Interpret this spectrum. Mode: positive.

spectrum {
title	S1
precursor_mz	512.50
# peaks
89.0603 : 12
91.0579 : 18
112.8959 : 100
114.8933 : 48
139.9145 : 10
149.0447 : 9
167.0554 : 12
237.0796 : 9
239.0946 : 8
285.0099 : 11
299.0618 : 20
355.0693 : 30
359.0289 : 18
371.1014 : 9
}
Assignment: Reads as siloxane background ion. A better scan would help confirm this. Estimated probability 0.93. RT 21.8 min.

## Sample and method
Species named by the depositors: Water
Sample: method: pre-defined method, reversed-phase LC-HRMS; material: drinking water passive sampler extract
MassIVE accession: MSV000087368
